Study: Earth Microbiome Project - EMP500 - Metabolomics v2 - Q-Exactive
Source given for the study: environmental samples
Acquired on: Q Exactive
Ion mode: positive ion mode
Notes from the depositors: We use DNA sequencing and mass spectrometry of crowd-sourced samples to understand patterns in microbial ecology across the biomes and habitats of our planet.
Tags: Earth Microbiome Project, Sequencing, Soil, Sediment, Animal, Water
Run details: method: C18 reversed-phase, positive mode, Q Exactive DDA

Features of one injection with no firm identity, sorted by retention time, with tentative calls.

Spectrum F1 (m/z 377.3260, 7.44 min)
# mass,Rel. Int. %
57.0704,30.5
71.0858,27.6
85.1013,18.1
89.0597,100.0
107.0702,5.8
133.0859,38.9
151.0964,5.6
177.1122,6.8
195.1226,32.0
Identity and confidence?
[M+H]+ of C21H44O5; a weak lead is 2-[2-[2-(2-tridecoxyethoxy)ethoxy]ethoxy]ethanol, CCCCCCCCCCCCCOCCOCCOCCOCCO or something close to it. Estimated probability 0.58.
Peak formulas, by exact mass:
- 57.0704 = C4H9+
- 71.0858 = C5H11+
- 85.1013 = C6H13+
- 107.0702 = C4H11O3+
- 151.0964 = C6H15O4+
- 195.1226 = C8H19O5+
Possible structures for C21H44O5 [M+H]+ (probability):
- 2-[2-[2-(2-tridecoxyethoxy)ethoxy]ethoxy]ethanol, CCCCCCCCCCCCCOCCOCCOCCOCCO 0.58
- not listed 0.42

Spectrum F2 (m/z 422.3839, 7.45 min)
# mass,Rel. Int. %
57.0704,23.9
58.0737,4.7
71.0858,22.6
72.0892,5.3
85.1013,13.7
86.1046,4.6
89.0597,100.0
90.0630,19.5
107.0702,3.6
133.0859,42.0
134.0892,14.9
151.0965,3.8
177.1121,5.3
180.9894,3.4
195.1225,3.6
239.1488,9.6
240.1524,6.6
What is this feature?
[M+NH4]+ of C23H48O5; a weak lead is 2-[2-[2-(2-pentadecoxyethoxy)ethoxy]ethoxy]ethanol, CCCCCCCCCCCCCCCOCCOCCOCCOCCO or something close to it. Estimated probability 0.60.
Peak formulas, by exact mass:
- 57.0704 = C4H9+
- 71.0858 = C5H11+
- 85.1013 = C6H13+
Possible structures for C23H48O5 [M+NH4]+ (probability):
- 2-[2-[2-(2-pentadecoxyethoxy)ethoxy]ethoxy]ethanol, CCCCCCCCCCCCCCCOCCOCCOCCOCCO 0.60
- not listed 0.40

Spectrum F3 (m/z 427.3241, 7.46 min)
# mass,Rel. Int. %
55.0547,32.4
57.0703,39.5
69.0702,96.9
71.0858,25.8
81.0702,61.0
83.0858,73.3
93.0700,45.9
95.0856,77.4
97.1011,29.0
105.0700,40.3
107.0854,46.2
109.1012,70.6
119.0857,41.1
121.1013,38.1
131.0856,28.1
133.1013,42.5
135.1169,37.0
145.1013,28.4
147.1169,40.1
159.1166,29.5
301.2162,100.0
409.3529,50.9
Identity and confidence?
Fragments with one fitting formula: 159.1166 C12H15+, 131.0856 C10H11+, 119.0857 C9H11+, 109.1012 C8H13+, 107.0854 C8H11+, 105.0700 C8H9+, 97.1011 C7H13+, 95.0856 C7H11+, 93.0700 C7H9+, 83.0858 C6H11+, 81.0702 C6H9+, 71.0858 C5H11+, 69.0702 C5H9+, 57.0703 C4H9+, 55.0547 C4H7+.

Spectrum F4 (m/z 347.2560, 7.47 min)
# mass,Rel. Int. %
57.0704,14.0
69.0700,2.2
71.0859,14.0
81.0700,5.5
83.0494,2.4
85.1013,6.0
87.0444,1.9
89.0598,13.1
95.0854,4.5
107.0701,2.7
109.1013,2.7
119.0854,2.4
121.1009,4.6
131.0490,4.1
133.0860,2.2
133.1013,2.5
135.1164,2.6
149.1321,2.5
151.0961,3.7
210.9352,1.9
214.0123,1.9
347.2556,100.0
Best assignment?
Best ion formula, uncertain: C20H36NaO3+. Another ion of the same compound would help confirm this. Estimated probability 0.84.
Peak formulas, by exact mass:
- 57.0704 = C4H9+
- 69.0700 = C5H9+
- 71.0859 = C5H11+
- 81.0700 = C6H9+
- 83.0494 = C5H7O+
- 85.1013 = C6H13+
- 87.0444 = C4H7O2+
- 95.0854 = C7H11+
- 107.0701 = C4H11O3+
- 109.1013 = C8H13+
- 119.0854 = C9H11+
- 149.1321 = C11H17+
- 347.2556 = precursor

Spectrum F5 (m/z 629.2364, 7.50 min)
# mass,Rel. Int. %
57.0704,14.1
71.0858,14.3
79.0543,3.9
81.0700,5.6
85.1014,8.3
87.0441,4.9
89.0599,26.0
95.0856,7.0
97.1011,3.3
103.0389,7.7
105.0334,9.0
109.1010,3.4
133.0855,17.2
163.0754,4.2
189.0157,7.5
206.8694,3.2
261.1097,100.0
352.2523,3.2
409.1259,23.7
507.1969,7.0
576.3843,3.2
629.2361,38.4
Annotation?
Likely formula C34H38O10 ([M+Na]+, ion C34H38NaO10+). Estimated probability 0.81.
Peak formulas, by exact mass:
- 57.0704 = C4H9+
- 71.0858 = C5H11+
- 81.0700 = C6H9+
- 85.1014 = C6H13+
- 87.0441 = C4H7O2+
- 95.0856 = C7H11+
- 103.0389 = C4H7O3+
- 105.0334 = C7H5O+
- 163.0754 = C10H11O2+
- 189.0157 = C8H6NaO4+
- 261.1097 = C13H18NaO4+
- 409.1259 = C21H22NaO7+
- 629.2361 = precursor

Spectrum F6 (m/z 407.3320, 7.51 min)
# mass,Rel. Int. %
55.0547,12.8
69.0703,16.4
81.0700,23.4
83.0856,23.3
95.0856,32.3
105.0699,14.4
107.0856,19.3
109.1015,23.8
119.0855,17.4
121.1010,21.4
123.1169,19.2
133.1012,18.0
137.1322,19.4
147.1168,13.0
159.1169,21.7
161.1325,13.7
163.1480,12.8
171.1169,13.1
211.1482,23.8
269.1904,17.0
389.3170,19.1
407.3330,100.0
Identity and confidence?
Best ion formula, uncertain: C29H43O+. Another ion of the same compound would help confirm this. Estimated probability 0.65.
Peak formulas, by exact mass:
- 55.0547 = C4H7+
- 69.0703 = C5H9+
- 81.0700 = C6H9+
- 83.0856 = C6H11+
- 95.0856 = C7H11+
- 105.0699 = C8H9+
- 107.0856 = C8H11+
- 109.1015 = C8H13+
- 119.0855 = C9H11+
- 123.1169 = C9H15+
- 137.1322 = C10H17+
- 159.1169 = C12H15+
- 161.1325 = C12H17+
- 163.1480 = C12H19+
- 171.1169 = C13H15+
- 211.1482 = C16H19+
- 269.1904 = C19H25O+
- 407.3330 = precursor

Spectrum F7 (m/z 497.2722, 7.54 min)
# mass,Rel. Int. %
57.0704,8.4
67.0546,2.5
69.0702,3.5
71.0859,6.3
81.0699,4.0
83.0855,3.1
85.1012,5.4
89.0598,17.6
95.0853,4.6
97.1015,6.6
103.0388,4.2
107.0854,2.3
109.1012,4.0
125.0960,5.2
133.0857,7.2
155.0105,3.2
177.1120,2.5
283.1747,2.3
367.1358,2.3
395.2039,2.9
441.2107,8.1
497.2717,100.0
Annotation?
Likely formula C24H42O9 ([M+Na]+, ion C24H42NaO9+). A better scan would help confirm this. Estimated probability 0.86.
Peak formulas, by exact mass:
- 57.0704 = C4H9+
- 67.0546 = C5H7+
- 69.0702 = C5H9+
- 71.0859 = C5H11+
- 81.0699 = C6H9+
- 83.0855 = C6H11+
- 85.1012 = C6H13+
- 89.0598 = C4H9O2+
- 95.0853 = C7H11+
- 97.1015 = C7H13+
- 103.0388 = C4H7O3+
- 107.0854 = C8H11+
- 109.1012 = C8H13+
- 125.0960 = C8H13O+
- 177.1120 = C8H17O4+
- 283.1747 = C12H27O7+
- 367.1358 = C16H24NaO8+
- 395.2039 = C19H32NaO7+
- 441.2107 = C20H34NaO9+ loss of C4H8
- 497.2717 = precursor

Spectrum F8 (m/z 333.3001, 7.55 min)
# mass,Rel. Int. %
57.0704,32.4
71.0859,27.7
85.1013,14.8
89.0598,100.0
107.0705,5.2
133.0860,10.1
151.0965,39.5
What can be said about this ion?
[M+H]+ of C19H40O4; a weak lead is 2-[2-(2-tridecoxyethoxy)ethoxy]ethanol, CCCCCCCCCCCCCOCCOCCOCCO or something close to it. Likely class: Organooxygen compounds. Estimated probability 0.64.
Peak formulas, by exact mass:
- 57.0704 = C4H9+
- 71.0859 = C5H11+
- 85.1013 = C6H13+
- 107.0705 = C4H11O3+
- 151.0965 = C6H15O4+
Possible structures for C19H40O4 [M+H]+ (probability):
- 2-[2-(2-tridecoxyethoxy)ethoxy]ethanol, CCCCCCCCCCCCCOCCOCCOCCO 0.64
- 2-[2-[2-(11-methyldodecoxy)ethoxy]ethoxy]ethanol, CC(C)CCCCCCCCCCOCCOCCOCCO 0.04
- not listed 0.32

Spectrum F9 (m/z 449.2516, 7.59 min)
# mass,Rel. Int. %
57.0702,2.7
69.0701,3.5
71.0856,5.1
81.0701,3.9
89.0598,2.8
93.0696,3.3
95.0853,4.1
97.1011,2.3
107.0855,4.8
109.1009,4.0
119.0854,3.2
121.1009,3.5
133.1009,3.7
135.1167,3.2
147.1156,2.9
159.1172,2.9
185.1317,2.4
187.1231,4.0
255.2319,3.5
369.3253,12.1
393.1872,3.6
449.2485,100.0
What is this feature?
Best ion formula, uncertain: C23H38NaO7+. A better scan would help confirm this. Estimated probability 0.77.
Peak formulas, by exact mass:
- 57.0702 = C4H9+
- 69.0701 = C5H9+
- 71.0856 = C5H11+
- 81.0701 = C6H9+
- 89.0598 = C4H9O2+
- 93.0696 = C7H9+
- 95.0853 = C7H11+
- 97.1011 = C7H13+
- 107.0855 = C8H11+
- 109.1009 = C8H13+
- 119.0854 = C9H11+
- 159.1172 = C12H15+
- 185.1317 = C14H17+
- 255.2319 = C16H31O2+
- 393.1872 = C19H30NaO7+ loss of C4H8
- 449.2485 = precursor

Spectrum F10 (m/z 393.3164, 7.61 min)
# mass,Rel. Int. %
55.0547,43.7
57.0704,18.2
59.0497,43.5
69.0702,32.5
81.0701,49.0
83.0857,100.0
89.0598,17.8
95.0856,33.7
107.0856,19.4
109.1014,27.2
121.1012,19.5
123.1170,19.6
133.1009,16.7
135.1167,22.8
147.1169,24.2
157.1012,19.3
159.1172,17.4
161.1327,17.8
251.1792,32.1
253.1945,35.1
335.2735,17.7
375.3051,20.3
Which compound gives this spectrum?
Mass differences fit H2O to 375.3051. Fragments with one fitting formula: 161.1327 C12H17+, 159.1172 C12H15+, 157.1012 C12H13+, 123.1170 C9H15+, 109.1014 C8H13+, 107.0856 C8H11+, 95.0856 C7H11+, 89.0598 C4H9O2+, 83.0857 C6H11+, 81.0701 C6H9+, 69.0702 C5H9+, 57.0704 C4H9+. Often a marker: 89.0598 (polyethylene glycol unit); isomers are possible.

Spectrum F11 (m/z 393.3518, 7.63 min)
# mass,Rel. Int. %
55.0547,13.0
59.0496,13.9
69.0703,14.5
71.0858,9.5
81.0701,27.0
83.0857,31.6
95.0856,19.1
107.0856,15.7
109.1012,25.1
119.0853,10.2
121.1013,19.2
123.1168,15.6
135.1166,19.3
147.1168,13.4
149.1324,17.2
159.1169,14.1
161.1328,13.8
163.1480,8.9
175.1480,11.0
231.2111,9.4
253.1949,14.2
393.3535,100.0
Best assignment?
Best ion formula, uncertain: C29H45+. Estimated probability 0.69.
Peak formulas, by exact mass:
- 55.0547 = C4H7+
- 69.0703 = C5H9+
- 71.0858 = C5H11+
- 81.0701 = C6H9+
- 83.0857 = C6H11+
- 95.0856 = C7H11+
- 107.0856 = C8H11+
- 109.1012 = C8H13+
- 119.0853 = C9H11+
- 123.1168 = C9H15+
- 149.1324 = C11H17+
- 159.1169 = C12H15+
- 161.1328 = C12H17+
- 163.1480 = C12H19+
- 175.1480 = C13H19+
- 231.2111 = C17H27+
- 253.1949 = C19H25+
- 393.3535 = precursor

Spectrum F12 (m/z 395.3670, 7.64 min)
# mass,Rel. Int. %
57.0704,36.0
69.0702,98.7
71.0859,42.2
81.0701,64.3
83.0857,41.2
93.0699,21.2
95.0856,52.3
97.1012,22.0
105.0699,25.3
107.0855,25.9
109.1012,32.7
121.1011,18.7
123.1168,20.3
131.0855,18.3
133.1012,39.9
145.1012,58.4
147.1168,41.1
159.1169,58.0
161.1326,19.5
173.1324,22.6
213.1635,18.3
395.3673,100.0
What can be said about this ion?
Likely formula C29H50O2 ([M+H-2H2O]+, ion C29H47+). Likely class: Steroids and steroid derivatives. Estimated probability 0.86.
Peak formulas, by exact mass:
- 57.0704 = C4H9+
- 69.0702 = C5H9+
- 71.0859 = C5H11+
- 81.0701 = C6H9+
- 83.0857 = C6H11+
- 93.0699 = C7H9+
- 95.0856 = C7H11+
- 97.1012 = C7H13+
- 105.0699 = C8H9+
- 107.0855 = C8H11+
- 109.1012 = C8H13+
- 123.1168 = C9H15+
- 131.0855 = C10H11+
- 159.1169 = C12H15+
- 161.1326 = C12H17+
- 173.1324 = C13H17+
- 213.1635 = C16H21+
- 395.3673 = precursor

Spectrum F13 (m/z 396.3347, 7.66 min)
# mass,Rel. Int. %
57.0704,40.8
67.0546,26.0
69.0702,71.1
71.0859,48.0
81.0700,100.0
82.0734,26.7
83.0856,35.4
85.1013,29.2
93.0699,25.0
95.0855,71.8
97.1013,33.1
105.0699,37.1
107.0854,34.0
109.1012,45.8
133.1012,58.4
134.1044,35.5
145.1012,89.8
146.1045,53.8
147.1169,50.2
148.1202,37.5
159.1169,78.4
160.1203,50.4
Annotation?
Ion formula C28H43O+; adduct and structure open. Likely class: Steroids and steroid derivatives. What was isolated is the M+1 isotope of that ion. Estimated probability 0.92.

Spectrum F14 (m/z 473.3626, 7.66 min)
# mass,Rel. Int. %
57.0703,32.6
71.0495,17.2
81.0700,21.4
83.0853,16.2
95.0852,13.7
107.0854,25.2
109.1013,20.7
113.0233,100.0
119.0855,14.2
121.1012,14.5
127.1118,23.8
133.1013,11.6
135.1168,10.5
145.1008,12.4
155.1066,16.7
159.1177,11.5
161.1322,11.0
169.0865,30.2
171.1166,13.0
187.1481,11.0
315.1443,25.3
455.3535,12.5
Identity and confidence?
Likely formula C30H48O4 ([M+H]+, ion C30H49O4+). Estimated probability 0.82.
Peak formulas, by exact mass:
- 57.0703 = C4H9+
- 71.0495 = C4H7O+
- 81.0700 = C6H9+
- 83.0853 = C6H11+
- 95.0852 = C7H11+
- 107.0854 = C8H11+
- 109.1013 = C8H13+
- 113.0233 = C5H5O3+
- 119.0855 = C9H11+
- 127.1118 = C8H15O+
- 155.1066 = C9H15O2+
- 159.1177 = C12H15+
- 161.1322 = C12H17+
- 169.0865 = C9H13O3+
- 171.1166 = C13H15+
- 187.1481 = C14H19+

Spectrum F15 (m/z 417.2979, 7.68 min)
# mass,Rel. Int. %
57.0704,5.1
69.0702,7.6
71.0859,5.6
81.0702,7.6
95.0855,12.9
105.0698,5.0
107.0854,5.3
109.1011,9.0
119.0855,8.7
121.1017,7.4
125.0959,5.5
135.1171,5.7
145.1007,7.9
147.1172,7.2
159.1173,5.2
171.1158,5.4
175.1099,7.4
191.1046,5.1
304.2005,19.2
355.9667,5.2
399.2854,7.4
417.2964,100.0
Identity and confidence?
Best ion formula, uncertain: C24H42NaO4+. Another ion of the same compound would help confirm this. Estimated probability 0.81.
Peak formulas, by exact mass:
- 57.0704 = C4H9+
- 69.0702 = C5H9+
- 71.0859 = C5H11+
- 81.0702 = C6H9+
- 95.0855 = C7H11+
- 105.0698 = C8H9+
- 107.0854 = C8H11+
- 109.1011 = C8H13+
- 119.0855 = C9H11+
- 125.0959 = C8H13O+
- 159.1173 = C12H15+
- 171.1158 = C13H15+
- 175.1099 = C10H16NaO+
- 191.1046 = C10H16NaO2+
- 417.2964 = precursor

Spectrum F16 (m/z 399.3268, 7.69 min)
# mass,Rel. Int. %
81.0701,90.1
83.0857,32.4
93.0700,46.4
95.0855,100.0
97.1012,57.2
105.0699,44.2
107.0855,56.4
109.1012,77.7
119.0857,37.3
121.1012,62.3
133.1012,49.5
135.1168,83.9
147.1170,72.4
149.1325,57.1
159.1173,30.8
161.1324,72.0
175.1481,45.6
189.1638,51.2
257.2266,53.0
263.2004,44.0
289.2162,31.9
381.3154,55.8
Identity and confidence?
Likely formula C27H46O4 ([M+H-2H2O]+, ion C27H43O2+). Likely class: Steroids and steroid derivatives. Estimated probability 0.73.
Peak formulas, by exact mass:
- 81.0701 = C6H9+
- 83.0857 = C6H11+
- 93.0700 = C7H9+
- 95.0855 = C7H11+
- 97.1012 = C7H13+
- 105.0699 = C8H9+
- 107.0855 = C8H11+
- 109.1012 = C8H13+
- 119.0857 = C9H11+
- 149.1325 = C11H17+
- 159.1173 = C12H15+
- 161.1324 = C12H17+
- 175.1481 = C13H19+
- 189.1638 = C14H21+
- 257.2266 = C19H29+
- 263.2004 = C17H27O2+
- 289.2162 = C19H29O2+
- 381.3154 = C27H41O+ loss of H2O
Possible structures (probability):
- 3beta,7beta-Dihydroxy-5beta-cholestan-26-oic acid, CC(CCCC(C)C1CCC2C3C(O)CC4CC(O)CCC4(C)C3CCC12C)C(=O)O as [M+H-2H2O]+ 0.21
- 3-hydroxy-5-cholestenoic acid, CC(CCCC(C)C1CCC2C3CC=C4CC(O)CCC4(C)C3CCC12C)C(=O)O as [M+H-H2O]+ 0.20
- not listed 0.59

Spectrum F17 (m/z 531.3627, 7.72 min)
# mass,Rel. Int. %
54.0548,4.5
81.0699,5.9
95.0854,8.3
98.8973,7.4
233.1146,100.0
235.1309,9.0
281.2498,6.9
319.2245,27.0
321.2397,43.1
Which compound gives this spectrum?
Fragments with one fitting formula: 95.0854 C7H11+, 81.0699 C6H9+.

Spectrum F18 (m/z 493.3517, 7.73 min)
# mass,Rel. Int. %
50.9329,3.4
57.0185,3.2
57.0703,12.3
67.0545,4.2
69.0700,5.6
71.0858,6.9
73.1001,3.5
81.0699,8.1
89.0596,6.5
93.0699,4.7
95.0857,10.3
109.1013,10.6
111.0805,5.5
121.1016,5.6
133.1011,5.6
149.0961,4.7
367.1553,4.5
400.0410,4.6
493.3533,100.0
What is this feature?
Ion formula C29H49O6+; adduct and structure open. A better scan would help confirm this. Estimated probability 0.92.
Peak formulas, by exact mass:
- 57.0703 = C4H9+
- 67.0545 = C5H7+
- 69.0700 = C5H9+
- 71.0858 = C5H11+
- 81.0699 = C6H9+
- 93.0699 = C7H9+
- 95.0857 = C7H11+
- 109.1013 = C8H13+
- 111.0805 = C7H11O+
- 149.0961 = C10H13O+
- 493.3533 = precursor

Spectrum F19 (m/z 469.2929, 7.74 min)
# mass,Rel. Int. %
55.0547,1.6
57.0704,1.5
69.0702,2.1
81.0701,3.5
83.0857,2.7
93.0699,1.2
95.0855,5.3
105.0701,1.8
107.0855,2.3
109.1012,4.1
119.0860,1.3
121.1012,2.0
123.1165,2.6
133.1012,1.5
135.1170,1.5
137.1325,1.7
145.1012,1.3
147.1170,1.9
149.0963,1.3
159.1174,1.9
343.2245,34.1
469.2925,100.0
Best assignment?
Formula candidates: C22H46O8P+ 0.73. The first would be C22H45O8P as [M+H]+. If C22H46O8P+: assigned ions: 343.2245 C15H36O6P+, 159.1174 C12H15+, 137.1325 C10H17+, 123.1165 C9H15+, 109.1012 C8H13+, 107.0855 C8H11+, 105.0701 C8H9+, 95.0855 C7H11+, 83.0857 C6H11+, 81.0701 C6H9+, 69.0702 C5H9+, 57.0704 C4H9+, 55.0547 C4H7+.

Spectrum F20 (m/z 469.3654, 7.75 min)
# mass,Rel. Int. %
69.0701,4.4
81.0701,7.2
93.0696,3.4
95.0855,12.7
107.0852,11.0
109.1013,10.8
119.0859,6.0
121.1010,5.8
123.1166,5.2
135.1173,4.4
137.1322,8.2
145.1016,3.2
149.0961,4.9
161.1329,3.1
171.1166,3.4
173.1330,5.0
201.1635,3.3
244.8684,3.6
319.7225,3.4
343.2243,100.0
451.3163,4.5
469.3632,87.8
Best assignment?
Best ion formula, uncertain: C29H50NaO3+. Estimated probability 0.70.
Peak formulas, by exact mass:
- 69.0701 = C5H9+
- 81.0701 = C6H9+
- 95.0855 = C7H11+
- 107.0852 = C8H11+
- 109.1013 = C8H13+
- 119.0859 = C9H11+
- 123.1166 = C9H15+
- 137.1322 = C10H17+
- 149.0961 = C10H13O+
- 173.1330 = C13H17+
- 343.2243 = C20H32NaO3+
- 469.3632 = precursor
Possible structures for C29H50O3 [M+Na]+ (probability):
- Tocopherylquinone, CC1=C(C)C(=O)C(CCC(C)(O)CCCC(C)CCCC(C)CCCC(C)C)=C(C)C1=O 0.13
- not listed 0.87

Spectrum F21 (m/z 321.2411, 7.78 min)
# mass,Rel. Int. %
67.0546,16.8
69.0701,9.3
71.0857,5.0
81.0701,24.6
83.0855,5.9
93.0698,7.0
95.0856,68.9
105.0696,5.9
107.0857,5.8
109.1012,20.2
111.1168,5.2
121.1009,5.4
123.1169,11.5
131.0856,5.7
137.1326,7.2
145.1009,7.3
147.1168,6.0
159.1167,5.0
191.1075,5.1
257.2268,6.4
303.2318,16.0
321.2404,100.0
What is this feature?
Best ion formula, uncertain: C20H33O3+. A better scan would help confirm this. Estimated probability 0.76.
Peak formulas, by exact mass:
- 67.0546 = C5H7+
- 69.0701 = C5H9+
- 71.0857 = C5H11+
- 81.0701 = C6H9+
- 83.0855 = C6H11+
- 93.0698 = C7H9+
- 95.0856 = C7H11+
- 105.0696 = C8H9+
- 107.0857 = C8H11+
- 109.1012 = C8H13+
- 111.1168 = C8H15+
- 123.1169 = C9H15+
- 131.0856 = C10H11+
- 137.1326 = C10H17+
- 159.1167 = C12H15+
- 191.1075 = C12H15O2+
- 257.2268 = C19H29+ loss of CH2O2 + H2O
- 303.2318 = C20H31O2+ loss of H2O
- 321.2404 = precursor

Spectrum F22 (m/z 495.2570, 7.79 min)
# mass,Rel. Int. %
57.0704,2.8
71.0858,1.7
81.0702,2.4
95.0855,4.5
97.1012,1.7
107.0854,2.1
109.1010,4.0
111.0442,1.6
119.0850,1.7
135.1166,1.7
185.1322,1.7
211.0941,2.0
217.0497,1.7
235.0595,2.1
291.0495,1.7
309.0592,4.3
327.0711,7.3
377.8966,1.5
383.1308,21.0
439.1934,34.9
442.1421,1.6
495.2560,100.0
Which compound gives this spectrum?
Likely formula C24H40O9 ([M+Na]+, ion C24H40NaO9+). Another ion of the same compound would help confirm this. Estimated probability 0.75.
Peak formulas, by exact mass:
- 57.0704 = C4H9+
- 71.0858 = C5H11+
- 81.0702 = C6H9+
- 95.0855 = C7H11+
- 97.1012 = C7H13+
- 107.0854 = C8H11+
- 109.1010 = C8H13+
- 111.0442 = C6H7O2+
- 119.0850 = C9H11+
- 185.1322 = C14H17+
- 211.0941 = C9H16NaO4+
- 217.0497 = C12H9O4+
- 235.0595 = C12H11O5+
- 383.1308 = C16H24NaO9+
- 439.1934 = C20H32NaO9+ loss of C4H8
- 495.2560 = precursor
